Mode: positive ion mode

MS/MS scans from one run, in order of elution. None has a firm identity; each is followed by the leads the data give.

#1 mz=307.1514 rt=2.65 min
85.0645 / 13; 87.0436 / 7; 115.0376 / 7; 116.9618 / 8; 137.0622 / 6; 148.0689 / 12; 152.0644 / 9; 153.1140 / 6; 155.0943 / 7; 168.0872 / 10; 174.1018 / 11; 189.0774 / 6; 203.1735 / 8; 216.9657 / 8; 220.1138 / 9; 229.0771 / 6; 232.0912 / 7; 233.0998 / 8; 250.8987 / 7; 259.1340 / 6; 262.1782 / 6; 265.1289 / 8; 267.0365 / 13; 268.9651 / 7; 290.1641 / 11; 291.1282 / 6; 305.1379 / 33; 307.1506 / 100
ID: Ion formula probably C15H24NaO5+. This scan alone may not settle the call.

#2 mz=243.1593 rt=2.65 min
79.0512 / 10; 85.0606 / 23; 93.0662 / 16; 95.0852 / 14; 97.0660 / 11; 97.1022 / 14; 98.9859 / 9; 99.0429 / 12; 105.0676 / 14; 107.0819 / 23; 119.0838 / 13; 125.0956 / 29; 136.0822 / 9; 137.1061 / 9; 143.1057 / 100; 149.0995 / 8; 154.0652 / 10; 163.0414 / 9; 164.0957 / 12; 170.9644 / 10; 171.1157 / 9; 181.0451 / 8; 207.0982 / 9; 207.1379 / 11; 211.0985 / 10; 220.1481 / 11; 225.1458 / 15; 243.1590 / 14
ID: Ion formula probably C13H23O4+.
Annotated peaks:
- m/z 243.1590 C13H23O4+ (precursor)
- m/z 207.1379 C13H19O2+
- m/z 171.1157 C13H15+
- m/z 143.1057 C8H15O2+
- m/z 125.0956 C8H13O+
- m/z 99.0429 C5H7O2+
- m/z 95.0852 C7H11+
Chance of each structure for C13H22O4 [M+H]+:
- 9-hydroxy-8-oxo-3-methyldodecan-4-olide, CCCC(O)C(=O)CCCC1OC(=O)CC1C, p=0.04
- Spicifernin B, CCC(C)C(=O)CC(COC=O)C(C)C(C)=O, p=0.04
- CCC1(C(C)O)CCC(C2(C)CCC(=O)O2)O1, p=0.03
- other, p=0.89

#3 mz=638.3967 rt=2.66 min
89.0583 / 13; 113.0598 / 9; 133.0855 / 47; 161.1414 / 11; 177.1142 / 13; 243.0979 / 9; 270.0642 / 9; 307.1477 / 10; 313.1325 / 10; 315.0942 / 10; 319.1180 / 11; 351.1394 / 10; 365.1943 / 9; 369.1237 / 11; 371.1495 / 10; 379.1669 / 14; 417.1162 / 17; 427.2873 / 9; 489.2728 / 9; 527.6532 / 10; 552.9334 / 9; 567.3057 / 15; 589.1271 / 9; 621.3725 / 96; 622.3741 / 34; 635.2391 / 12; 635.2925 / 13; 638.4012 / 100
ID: Small ions: 133.0855 C6H13O3+, 113.0598 C6H9O2+. No formula scored well. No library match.

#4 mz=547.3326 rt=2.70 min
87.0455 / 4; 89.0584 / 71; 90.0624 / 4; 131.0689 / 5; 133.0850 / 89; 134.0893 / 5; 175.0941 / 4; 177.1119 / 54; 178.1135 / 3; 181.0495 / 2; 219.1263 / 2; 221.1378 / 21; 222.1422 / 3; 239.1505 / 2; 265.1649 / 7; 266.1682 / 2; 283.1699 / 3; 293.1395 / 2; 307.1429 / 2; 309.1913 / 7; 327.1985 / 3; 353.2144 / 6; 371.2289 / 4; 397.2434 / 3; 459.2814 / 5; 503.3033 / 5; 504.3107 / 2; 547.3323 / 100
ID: [M+H]+ of C24H50O13, probably dodecaethylene glycol, OCCOCCOCCOCCOCCOCCOCCOCCOCCOCCOCCOCCO. Class: Organooxygen compounds.
Annotated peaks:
- m/z 547.3323 C24H51O13+ (precursor)
- m/z 503.3033 C22H47O12+
- m/z 353.2144 C16H33O8+ (*CCOCCOCCOCCOCCOCCOCCOCCO)
- m/z 221.1378 C10H21O5+ (*CCOCCOCCOCCOCCO)
- m/z 177.1119 C8H17O4+ (*CCOCCOCCOCCO)
- m/z 133.0850 C6H13O3+ (*CCOCCOCCO)
- m/z 131.0689 C6H11O3+
- m/z 89.0584 C4H9O2+ (*CCOCCO)
Chance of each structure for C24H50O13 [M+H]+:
- dodecaethylene glycol, OCCOCCOCCOCCOCCOCCOCCOCCOCCOCCOCCOCCO, p=0.71
- other, p=0.29

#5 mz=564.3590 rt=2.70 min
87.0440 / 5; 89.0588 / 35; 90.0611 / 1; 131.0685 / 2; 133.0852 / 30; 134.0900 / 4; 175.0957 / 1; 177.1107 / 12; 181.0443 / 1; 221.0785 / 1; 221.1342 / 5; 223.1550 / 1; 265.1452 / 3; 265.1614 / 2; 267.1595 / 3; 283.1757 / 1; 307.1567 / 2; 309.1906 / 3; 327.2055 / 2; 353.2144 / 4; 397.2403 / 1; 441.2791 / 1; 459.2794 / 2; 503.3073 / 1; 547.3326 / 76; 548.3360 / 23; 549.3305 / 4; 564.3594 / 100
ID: [M+NH4]+ of C24H50O13: dodecaethylene glycol, OCCOCCOCCOCCOCCOCCOCCOCCOCCOCCOCCOCCO.

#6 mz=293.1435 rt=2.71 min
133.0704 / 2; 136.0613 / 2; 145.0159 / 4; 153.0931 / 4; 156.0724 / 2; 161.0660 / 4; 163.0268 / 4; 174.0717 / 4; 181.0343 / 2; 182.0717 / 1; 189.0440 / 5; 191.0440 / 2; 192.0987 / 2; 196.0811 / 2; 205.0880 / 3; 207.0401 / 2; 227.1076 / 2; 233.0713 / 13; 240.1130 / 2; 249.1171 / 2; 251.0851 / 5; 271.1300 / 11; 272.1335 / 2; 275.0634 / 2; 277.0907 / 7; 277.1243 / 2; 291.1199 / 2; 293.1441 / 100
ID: Small ions: 136.0613 C5H6N5+. No formula scored well. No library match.

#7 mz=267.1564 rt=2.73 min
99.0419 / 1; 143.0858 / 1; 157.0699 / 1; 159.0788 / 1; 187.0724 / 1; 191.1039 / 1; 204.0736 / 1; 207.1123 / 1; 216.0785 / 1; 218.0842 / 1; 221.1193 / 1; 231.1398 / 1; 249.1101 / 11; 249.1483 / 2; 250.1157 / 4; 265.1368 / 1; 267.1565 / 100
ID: Ion formula C13H24NaO4+; adduct and structure open.

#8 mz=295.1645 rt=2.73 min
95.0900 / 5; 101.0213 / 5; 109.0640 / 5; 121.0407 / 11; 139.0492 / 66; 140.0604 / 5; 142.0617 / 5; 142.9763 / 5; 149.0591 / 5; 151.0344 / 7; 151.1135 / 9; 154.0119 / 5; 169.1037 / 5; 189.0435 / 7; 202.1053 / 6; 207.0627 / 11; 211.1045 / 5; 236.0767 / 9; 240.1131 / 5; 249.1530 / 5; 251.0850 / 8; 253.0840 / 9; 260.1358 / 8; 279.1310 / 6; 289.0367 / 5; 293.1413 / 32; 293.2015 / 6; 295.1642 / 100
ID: Ion formula probably C15H23N2O4+. This scan alone may not settle the call.
